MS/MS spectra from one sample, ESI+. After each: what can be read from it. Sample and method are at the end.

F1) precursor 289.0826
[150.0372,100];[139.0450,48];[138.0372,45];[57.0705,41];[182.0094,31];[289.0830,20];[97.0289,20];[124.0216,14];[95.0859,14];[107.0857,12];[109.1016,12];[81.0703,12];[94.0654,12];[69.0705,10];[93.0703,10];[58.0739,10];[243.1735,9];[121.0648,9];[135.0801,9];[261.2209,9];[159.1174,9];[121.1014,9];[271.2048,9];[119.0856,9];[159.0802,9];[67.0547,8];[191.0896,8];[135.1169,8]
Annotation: Formula candidates: C15H17N2S2+ (score 0.71, explains 77%). Top candidate: [M+H]+ of C15H16N2S2. If C15H17N2S2+: fragments: 191.0896 C12H15S+, 182.0094 C8H8NS2+, 159.1174 C12H15+, 150.0372 C8H8NS+, 138.0372 C7H8NS+, 124.0216 C6H6NS+, 121.1014 C9H13+, 119.0856 C9H11+, 109.1016 C8H13+, 107.0857 C8H11+, 95.0859 C7H11+, 94.0654 C6H8N+, 93.0703 C7H9+, 81.0703 C6H9+, 69.0705 C5H9+, 67.0547 C5H7+, 57.0705 C4H9+. tR 581 s.

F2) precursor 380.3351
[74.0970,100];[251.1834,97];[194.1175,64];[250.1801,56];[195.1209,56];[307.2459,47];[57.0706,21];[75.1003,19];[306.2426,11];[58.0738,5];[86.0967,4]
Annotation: Ion C23H43N2O2+, likely [M+NH4]+ of C23H39NO2; structure open. Likely class: Benzene and substituted derivatives. What was isolated is the M+1 isotope of that ion. Confidence 0.70. tR 582 s.

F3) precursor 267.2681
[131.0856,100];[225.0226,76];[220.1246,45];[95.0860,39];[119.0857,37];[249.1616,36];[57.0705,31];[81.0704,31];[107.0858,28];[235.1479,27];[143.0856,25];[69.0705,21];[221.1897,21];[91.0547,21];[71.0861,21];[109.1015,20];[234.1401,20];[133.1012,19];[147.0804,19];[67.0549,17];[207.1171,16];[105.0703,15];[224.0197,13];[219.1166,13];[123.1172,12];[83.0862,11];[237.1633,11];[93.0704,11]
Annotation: Ion formula probably C18H35O+. tR 582 s.

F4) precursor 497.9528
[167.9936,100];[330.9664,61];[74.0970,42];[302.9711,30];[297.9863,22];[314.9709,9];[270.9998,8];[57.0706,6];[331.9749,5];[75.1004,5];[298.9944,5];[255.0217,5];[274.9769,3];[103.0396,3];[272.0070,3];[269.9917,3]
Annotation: By mass alone: 74.0970 C4H12N+, 57.0706 C4H9+. tR 583 s.

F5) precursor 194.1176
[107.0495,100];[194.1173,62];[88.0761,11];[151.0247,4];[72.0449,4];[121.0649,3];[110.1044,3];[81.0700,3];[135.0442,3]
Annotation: Ion C11H16NO2+, likely [M+H]+ of C11H15NO2; structure open. Confidence 0.83. tR 583 s.
Candidates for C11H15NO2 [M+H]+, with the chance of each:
  3-(4-hydroxyphenyl)-N,N-dimethylpropanamide, CN(C)C(=O)CCc1ccc(O)cc1 (0.13)
  none of these (0.87)
Annotated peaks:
  72.0449 C3H6NO+
  88.0761 C4H10NO+
  107.0495 C7H7O+
  194.1173 precursor

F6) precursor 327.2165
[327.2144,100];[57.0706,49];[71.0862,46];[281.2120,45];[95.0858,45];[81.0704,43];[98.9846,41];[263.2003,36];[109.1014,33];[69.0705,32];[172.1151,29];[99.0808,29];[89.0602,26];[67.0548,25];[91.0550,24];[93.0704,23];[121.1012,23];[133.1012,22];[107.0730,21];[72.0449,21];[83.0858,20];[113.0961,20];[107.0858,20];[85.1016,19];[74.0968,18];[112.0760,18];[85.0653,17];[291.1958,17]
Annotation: Ion formula probably C18H31O5+. Confidence 0.81. tR 583 s.
Annotated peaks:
  57.0706 C4H9+
  67.0548 C5H7+
  69.0705 C5H9+
  71.0862 C5H11+
  81.0704 C6H9+
  83.0858 C6H11+
  85.0653 C5H9O+
  85.1016 C6H13+
  91.0550 C7H7+
  93.0704 C7H9+
  95.0858 C7H11+
  99.0808 C6H11O+
  107.0858 C8H11+
  109.1014 C8H13+
  113.0961 C7H13O+
  121.1012 C9H13+
  133.1012 C10H13+
  281.2120 C17H29O3+
  291.1958 C18H27O3+
  327.2144 precursor

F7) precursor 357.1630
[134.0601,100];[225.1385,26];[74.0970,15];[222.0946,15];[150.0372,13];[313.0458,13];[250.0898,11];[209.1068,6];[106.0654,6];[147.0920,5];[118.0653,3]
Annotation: Ion formula probably C20H25N2O2S+. Confidence 0.52. tR 584 s.
Annotated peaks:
  74.0970 C4H12N+
  106.0654 C7H8N+
  134.0601 C8H8NO+
  147.0920 C9H11N2+
  150.0372 C8H8NS+
  222.0946 C12H16NOS+
  225.1385 C15H17N2+
  250.0898 C13H16NO2S+

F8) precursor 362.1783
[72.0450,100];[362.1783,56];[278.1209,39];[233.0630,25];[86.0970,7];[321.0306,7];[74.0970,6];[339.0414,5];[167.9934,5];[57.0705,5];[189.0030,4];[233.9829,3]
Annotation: By mass alone: 86.0970 C5H12N+, 74.0970 C4H12N+, 72.0450 C3H6NO+. tR 584 s.

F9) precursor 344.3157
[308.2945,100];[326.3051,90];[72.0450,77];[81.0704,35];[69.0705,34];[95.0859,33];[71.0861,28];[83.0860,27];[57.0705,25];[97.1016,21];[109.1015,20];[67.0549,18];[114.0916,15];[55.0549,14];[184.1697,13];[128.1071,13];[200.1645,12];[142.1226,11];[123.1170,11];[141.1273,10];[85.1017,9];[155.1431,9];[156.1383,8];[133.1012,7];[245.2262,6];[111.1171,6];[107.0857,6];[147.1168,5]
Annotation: Ion C20H42NO3+, likely [M+H]+ of C20H41NO3; structure open. Confidence 0.91. tR 584 s.
Annotated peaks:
  55.0549 C4H7+
  57.0705 C4H9+
  67.0549 C5H7+
  69.0705 C5H9+
  71.0861 C5H11+
  72.0450 C3H6NO+
  81.0704 C6H9+
  83.0860 C6H11+
  85.1017 C6H13+
  95.0859 C7H11+
  97.1016 C7H13+
  107.0857 C8H11+
  109.1015 C8H13+
  111.1171 C8H15+
  114.0916 C6H12NO+
  123.1170 C9H15+
  128.1071 C7H14NO+
  133.1012 C10H13+
  141.1273 C9H17O+
  142.1226 C8H16NO+
  147.1168 C11H15+
  155.1431 C10H19O+
  156.1383 C9H18NO+
  184.1697 C11H22NO+
  200.1645 C11H22NO2+
  245.2262 C18H29+

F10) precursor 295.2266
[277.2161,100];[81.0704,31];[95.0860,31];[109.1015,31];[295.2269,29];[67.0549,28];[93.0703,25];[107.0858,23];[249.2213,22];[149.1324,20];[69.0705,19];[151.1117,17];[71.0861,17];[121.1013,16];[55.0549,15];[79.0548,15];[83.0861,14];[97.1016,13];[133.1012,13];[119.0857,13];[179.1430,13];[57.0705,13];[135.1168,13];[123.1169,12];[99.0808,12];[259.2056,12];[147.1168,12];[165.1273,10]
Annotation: The ion is C18H31O3+. Confidence 1.00. tR 585 s.
Annotated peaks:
  55.0549 C4H7+
  57.0705 C4H9+
  67.0549 C5H7+
  69.0705 C5H9+
  71.0861 C5H11+
  79.0548 C6H7+
  81.0704 C6H9+
  83.0861 C6H11+
  93.0703 C7H9+
  95.0860 C7H11+
  97.1016 C7H13+
  99.0808 C6H11O+
  107.0858 C8H11+
  109.1015 C8H13+
  119.0857 C9H11+
  121.1013 C9H13+
  123.1169 C9H15+
  133.1012 C10H13+
  135.1168 C10H15+
  147.1168 C11H15+
  149.1324 C11H17+
  151.1117 C10H15O+
  165.1273 C11H17O+
  179.1430 C12H19O+
  249.2213 C17H29O+
  259.2056 C18H27O+
  295.2269 precursor

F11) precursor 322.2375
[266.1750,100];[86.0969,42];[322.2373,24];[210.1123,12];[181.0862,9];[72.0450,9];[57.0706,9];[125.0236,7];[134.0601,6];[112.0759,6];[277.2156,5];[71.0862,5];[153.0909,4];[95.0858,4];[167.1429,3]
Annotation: Ion C19H32NO3+, likely [M+H]+ of C19H31NO3; structure open. Confidence 0.74. tR 585 s.
Annotated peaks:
  57.0706 C4H9+
  71.0862 C5H11+
  72.0450 C3H6NO+
  86.0969 C5H12N+
  112.0759 C6H10NO+
  125.0236 C6H5O3+
  134.0601 C8H8NO+
  181.0862 C10H13O3+
  210.1123 C11H16NO3+
  266.1750 C15H24NO3+
  322.2373 precursor

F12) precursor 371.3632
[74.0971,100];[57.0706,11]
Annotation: Ion formula probably C22H47N2O2+. Confidence 0.86. tR 586 s.
Annotated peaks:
  57.0706 C4H9+
  74.0971 C4H12N+

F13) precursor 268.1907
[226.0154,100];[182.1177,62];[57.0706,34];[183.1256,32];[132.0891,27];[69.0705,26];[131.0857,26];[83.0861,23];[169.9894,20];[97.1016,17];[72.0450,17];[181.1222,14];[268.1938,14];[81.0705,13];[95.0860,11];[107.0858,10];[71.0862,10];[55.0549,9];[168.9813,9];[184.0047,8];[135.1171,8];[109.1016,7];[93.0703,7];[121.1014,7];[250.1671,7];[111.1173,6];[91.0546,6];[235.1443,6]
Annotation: Ion formula probably C15H26NO3+. Confidence 0.89. tR 587 s.
Annotated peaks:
  55.0549 C4H7+
  57.0706 C4H9+
  69.0705 C5H9+
  71.0862 C5H11+
  81.0705 C6H9+
  83.0861 C6H11+
  91.0546 C7H7+
  93.0703 C7H9+
  95.0860 C7H11+
  97.1016 C7H13+
  107.0858 C8H11+
  109.1016 C8H13+
  111.1173 C8H15+
  121.1014 C9H13+
  131.0857 C10H11+
  135.1171 C10H15+
  181.1222 C11H17O2+
  182.1177 C10H16NO2+
  268.1938 precursor

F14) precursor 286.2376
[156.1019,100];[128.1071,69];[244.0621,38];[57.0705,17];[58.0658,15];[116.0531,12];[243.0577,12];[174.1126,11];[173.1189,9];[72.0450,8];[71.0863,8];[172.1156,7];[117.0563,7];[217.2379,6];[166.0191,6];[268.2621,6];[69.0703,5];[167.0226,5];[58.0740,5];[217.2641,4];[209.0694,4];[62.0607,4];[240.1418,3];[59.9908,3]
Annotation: Ion formula probably C16H32NO3+. This spectrum alone may not be enough to confirm it. Confidence 0.70. tR 587 s.
Candidates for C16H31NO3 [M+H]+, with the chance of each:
  CC1NC(CCCCCCCCCC(=O)O)CCC1O (in silico) (0.12)
  none of these (0.88)
Annotated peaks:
  57.0705 C4H9+
  58.0658 C3H8N+
  62.0607 C2H8NO+
  69.0703 C5H9+
  71.0863 C5H11+
  72.0450 C3H6NO+
  128.1071 C7H14NO+
  156.1019 C8H14NO2+
  174.1126 C8H16NO3+

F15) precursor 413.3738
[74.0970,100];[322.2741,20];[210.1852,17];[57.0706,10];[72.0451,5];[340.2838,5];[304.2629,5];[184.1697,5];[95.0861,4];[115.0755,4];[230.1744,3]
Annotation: Ion formula probably C24H49N2O3+. Another ion of the same compound would help confirm this. Confidence 0.62. tR 588 s.
Annotated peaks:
  57.0706 C4H9+
  72.0451 C3H6NO+
  74.0970 C4H12N+
  95.0861 C7H11+
  184.1697 C11H22NO+
  210.1852 C13H24NO+

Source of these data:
Instrument: Q Exactive HF
Preparation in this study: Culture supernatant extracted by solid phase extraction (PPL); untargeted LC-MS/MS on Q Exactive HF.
This injection: extract: solid phase extraction (PPL); material: culture supernatant
Data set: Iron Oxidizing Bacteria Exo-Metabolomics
